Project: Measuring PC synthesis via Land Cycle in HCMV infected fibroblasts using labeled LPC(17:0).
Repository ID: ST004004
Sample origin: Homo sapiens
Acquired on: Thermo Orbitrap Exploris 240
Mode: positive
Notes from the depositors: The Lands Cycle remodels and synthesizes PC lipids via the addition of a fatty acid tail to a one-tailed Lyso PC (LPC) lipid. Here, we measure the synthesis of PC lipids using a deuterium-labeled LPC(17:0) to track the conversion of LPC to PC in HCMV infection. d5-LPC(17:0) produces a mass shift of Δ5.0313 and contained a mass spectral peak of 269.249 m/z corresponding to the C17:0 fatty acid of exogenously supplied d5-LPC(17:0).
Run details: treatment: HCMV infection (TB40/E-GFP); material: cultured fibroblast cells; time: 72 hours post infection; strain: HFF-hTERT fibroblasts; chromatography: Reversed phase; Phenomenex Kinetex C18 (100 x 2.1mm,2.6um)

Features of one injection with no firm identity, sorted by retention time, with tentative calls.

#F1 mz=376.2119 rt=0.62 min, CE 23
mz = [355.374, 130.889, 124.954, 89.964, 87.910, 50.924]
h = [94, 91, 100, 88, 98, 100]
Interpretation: Ion formula probably C21H30NO5+. A better scan would help confirm this. Much of the strong signal is not assigned to this ion.

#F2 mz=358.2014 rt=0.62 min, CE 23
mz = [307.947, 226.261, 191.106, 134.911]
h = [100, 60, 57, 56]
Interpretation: Ion formula C21H28NO4+; adduct and structure open.

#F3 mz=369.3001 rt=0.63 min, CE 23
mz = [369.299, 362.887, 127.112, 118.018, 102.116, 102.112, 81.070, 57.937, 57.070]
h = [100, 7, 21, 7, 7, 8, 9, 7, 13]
ann = ["precursor", "", "C8H15O+", "", "", "", "C6H9+", "", "C4H9+"]
Interpretation: Ion formula probably C22H41O4+. Possibly formed in the source.

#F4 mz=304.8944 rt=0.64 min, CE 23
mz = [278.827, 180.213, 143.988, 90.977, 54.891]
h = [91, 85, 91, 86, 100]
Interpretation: Likely inorganic or metal-containing ion.

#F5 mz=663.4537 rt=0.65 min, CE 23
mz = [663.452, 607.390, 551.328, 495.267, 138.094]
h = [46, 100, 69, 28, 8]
ann = ["precursor", "C38H56O4P+ loss of C4H8", "C34H48O4P+", "C30H40O4P+", ""]
Interpretation: [M+H]+ of C42H63O4P, probably Tris(2,4-di-tert-butylphenyl)phosphate, CC(C)(C)c1ccc(OP(=O)(Oc2ccc(C(C)(C)C)cc2C(C)(C)C)Oc2ccc(C(C)(C)C)cc2C(C)(C)C)c(C(C)(C)C)c1.
Candidates for C42H63O4P [M+H]+, with the chance of each: 77% Tris(2,4-di-tert-butylphenyl)phosphate, CC(C)(C)c1ccc(OP(=O)(Oc2ccc(C(C)(C)C)cc2C(C)(C)C)Oc2ccc(C(C)(C)C)cc2C(C)(C)C)c(C(C)(C)C)c1; 23% other

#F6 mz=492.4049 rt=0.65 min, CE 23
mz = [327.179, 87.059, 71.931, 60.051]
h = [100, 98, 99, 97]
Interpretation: Ion formula probably C30H54NO4+. A better scan would help confirm this. Much of the strong signal is not assigned to this ion.

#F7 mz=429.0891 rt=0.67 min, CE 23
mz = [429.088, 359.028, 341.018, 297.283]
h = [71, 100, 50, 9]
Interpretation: Likely siloxane background ion. A better scan would help confirm this.

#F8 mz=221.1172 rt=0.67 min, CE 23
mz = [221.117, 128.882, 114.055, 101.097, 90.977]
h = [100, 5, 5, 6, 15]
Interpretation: Ion formula C13H17O3+; adduct and structure open. Possibly formed in the source.
